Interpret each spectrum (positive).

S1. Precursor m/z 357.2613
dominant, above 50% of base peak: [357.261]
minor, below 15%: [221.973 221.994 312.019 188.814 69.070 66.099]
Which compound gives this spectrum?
Composition C18H38NaO5+; not identified further. Another ion of the same compound would help confirm this. tR 596 s.

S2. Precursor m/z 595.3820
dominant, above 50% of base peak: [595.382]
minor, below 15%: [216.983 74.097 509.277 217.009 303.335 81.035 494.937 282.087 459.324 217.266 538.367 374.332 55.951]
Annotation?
Composition C31H56NaO9+; not identified further. Another ion of the same compound would help confirm this. tR 618 s.

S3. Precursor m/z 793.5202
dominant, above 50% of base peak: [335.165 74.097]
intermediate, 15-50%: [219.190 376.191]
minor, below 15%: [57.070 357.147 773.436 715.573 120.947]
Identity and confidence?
Small ions: 74.097 C4H12N+, 57.070 C4H9+. Formula: undetermined. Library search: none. tR 693 s.

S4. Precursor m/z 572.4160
dominant, above 50% of base peak: [74.097 [C4H12N+]]
minor, below 15%: [57.071 [C4H9+] 303.319 261.117 530.986 121.004 132.055 91.115 409.089 96.954]
Best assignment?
Tentative composition C31H58NO8+. Another ion of the same compound would help confirm this. tR 624 s.

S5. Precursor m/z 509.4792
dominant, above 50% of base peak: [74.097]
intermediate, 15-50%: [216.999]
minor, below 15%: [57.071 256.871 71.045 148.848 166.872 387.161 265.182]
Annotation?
Small ions: 74.097 C4H12N+. Candidate ion formulas, none certain: C30H61N4O2+ (score 0.11, explains 34%). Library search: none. tR 672 s.

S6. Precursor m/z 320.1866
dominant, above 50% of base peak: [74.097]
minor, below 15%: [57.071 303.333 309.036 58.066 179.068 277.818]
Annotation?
Small ions: 74.097 C4H12N+. Candidate ion formulas, none certain: C18H26NO4+ (score 0.39, explains 47%). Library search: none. tR 644 s.

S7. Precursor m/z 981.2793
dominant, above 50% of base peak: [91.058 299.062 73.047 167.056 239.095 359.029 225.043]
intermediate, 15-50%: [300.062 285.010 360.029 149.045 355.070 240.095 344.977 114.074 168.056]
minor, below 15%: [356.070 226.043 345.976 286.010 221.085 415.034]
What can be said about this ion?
Likely siloxane background ion. tR 705 s.

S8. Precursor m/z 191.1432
dominant, above 50% of base peak: [191.143 [C13H19O+ (precursor)]]
intermediate, 15-50%: [150.027 135.117 [C10H15+] 121.102 [C9H13+] 107.086 [C8H11+]]
minor, below 15%: [57.071 [C4H9+] 95.086 [C7H11+] 121.065 [C8H9O+] 109.102 [C8H13+] 93.070 [C7H9+] 168.056 163.112 [C11H15O+] 81.070 [C6H9+] 69.071 [C5H9+] 145.102 [C11H13+] 135.080 [C9H11O+] 149.133 [C11H17+] 175.112 [C12H15O+] 131.086 [C10H11+] 173.096 149.024 149.096 [C10H13O+]]
What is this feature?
Composition C13H19O+; not identified further. tR 615 s.

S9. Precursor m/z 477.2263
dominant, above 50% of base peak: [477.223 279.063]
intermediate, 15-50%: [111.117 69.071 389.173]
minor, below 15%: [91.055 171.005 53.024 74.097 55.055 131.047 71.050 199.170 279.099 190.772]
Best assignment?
Small ions: 111.117 C8H15+, 91.055 C7H7+, 74.097 C4H12N+, 69.071 C5H9+. Formula: undetermined. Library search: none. tR 644 s.

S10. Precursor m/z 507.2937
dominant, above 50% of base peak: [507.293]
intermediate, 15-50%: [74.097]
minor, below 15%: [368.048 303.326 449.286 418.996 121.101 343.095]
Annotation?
Tentative composition C26H44NaO8+. This scan alone may not settle the call. tR 609 s.

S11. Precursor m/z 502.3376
dominant, above 50% of base peak: [103.039 [C4H7O3+] 87.045 [C4H7O2+] 74.097 57.071 [C4H9+]]
intermediate, 15-50%: [121.065 [C8H9O+] 131.070 [C6H11O3+] 135.081 [C9H11O+] 89.060 [C4H9O2+] 165.091 [C10H13O2+] 241.143 [C13H21O4+]]
minor, below 15%: [179.107 [C11H15O2+] 75.100 133.086 [C6H13O3+] 277.216 [C18H29O2+] 233.191 [C16H25O+] 147.080 [C10H11O+] 175.096 [C8H15O4+] 147.065 [C6H11O4+] 149.096 [C10H13O+] 209.118 [C12H17O3+] 373.185 221.117 [C13H17O3+]]
What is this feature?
Tentative composition C26H48NO8+. tR 604 s.

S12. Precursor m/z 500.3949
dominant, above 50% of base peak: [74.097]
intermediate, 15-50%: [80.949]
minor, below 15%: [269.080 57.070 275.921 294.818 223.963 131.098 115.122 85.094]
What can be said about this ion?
Small ions: 74.097 C4H12N+, 57.070 C4H9+. Candidate ion formulas, none certain: C28H54NO6+ (score 0.43, explains 38%). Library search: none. tR 632 s.

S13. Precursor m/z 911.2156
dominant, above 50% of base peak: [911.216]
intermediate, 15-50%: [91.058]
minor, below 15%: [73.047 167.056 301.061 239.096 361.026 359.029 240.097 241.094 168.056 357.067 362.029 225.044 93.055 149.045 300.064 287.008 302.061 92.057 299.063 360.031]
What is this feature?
Small ions: 93.055 C3H9O3+. Formula: undetermined. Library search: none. tR 833 s.

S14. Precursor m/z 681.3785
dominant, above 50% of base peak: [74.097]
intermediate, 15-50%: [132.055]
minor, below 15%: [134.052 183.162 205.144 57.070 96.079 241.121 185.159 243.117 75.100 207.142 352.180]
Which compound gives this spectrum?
Small ions: 74.097 C4H12N+, 57.070 C4H9+. Formula: undetermined. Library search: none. tR 658 s.

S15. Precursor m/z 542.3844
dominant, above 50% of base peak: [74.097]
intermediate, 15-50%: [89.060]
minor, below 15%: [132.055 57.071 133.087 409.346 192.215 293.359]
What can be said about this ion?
Candidate ion formulas, none certain: C33H52NO5+ (score 0.63, explains 55%). Under C33H52NO5+: fragments: 74.097 C4H12N+, 57.071 C4H9+. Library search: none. tR 655 s.

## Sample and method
Source given for the study: environmental samples
Instrument: Q Exactive HF
Preparation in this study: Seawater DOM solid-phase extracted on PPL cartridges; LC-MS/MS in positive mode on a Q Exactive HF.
Setting: incubation experiment E3
Material: seawater dissolved organic matter
Extract: PPL solid-phase extraction
Method: LC-MS/MS positive mode, Q Exactive HF
Title: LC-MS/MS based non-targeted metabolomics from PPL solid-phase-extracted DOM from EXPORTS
